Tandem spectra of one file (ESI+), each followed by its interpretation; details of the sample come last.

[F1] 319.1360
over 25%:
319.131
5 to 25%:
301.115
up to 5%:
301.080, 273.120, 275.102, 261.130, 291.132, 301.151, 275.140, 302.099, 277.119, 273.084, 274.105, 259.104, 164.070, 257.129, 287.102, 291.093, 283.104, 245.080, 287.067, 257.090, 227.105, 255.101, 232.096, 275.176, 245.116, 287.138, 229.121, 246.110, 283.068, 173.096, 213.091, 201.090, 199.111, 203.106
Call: Reads as calcium adduct ion (CaC12H27N2O3S+). tR 2.7 min.

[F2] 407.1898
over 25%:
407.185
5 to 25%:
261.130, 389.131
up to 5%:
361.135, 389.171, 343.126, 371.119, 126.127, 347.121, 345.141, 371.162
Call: Tentative composition C16H32NaO10+. This scan alone may not settle the call. tR 2.7 min.
Assigned peaks: 261.130 C10H22NaO6+; 407.185 C16H32NaO10+ (precursor)

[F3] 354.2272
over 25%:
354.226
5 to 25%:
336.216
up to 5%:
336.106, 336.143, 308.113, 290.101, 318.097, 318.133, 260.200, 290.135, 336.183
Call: Precursor loses H2O to 336.216. Candidate ion formulas, none certain: C19H32NO5+ 0.59. Top candidate: [M+H]+ of C19H31NO5. If C19H32NO5+: peaks explained: 336.216 C19H30NO4+, 260.200 C17H26NO+. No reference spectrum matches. tR 2.8 min.

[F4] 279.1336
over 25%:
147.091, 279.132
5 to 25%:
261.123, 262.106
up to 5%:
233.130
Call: Likely alpha-ribazole, Cc1cc2ncn(C3OC(CO)C(O)C3O)c2cc1C (C14H18N2O4, [M+H]+). tR 2.8 min.
Candidates for C14H18N2O4 [M+H]+, with the chance of each: alpha-ribazole, Cc1cc2ncn(C3OC(CO)C(O)C3O)c2cc1C (0.81); other (0.19)
Assigned peaks: 147.091 C9H11N2+; 262.106 C14H16NO4+; 279.132 C14H19N2O4+ (precursor)

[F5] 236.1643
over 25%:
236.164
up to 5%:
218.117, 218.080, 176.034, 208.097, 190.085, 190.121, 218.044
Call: Tentative composition C14H22NO2+. This scan alone may not settle the call. tR 2.8 min.

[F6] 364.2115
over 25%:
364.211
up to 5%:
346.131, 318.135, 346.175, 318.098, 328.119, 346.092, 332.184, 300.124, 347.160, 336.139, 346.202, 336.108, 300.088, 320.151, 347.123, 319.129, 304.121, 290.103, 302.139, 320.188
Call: The ion is C20H30NO5+. This scan alone may not settle the call. tR 2.8 min.

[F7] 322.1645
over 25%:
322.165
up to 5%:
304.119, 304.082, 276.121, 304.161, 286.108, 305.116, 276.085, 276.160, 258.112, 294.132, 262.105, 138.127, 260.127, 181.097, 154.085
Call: Precursor loses C2H4 to 294.132, C2H6O to 276.121. Fragments with one fitting formula: 154.085 C8H12NO2+, 138.127 C9H16N+. Formula: undetermined. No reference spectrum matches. tR 2.9 min.

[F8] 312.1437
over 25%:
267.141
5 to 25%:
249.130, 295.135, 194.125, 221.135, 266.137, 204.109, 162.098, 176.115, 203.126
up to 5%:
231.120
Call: The ion is C15H22NO6+. This scan alone may not settle the call. Some main peaks are unassigned, so the spectrum may be mixed. tR 2.9 min.

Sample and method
Source given for the study: environmental samples
Mass spectrometer: LTQ Orbitrap Elite
Material: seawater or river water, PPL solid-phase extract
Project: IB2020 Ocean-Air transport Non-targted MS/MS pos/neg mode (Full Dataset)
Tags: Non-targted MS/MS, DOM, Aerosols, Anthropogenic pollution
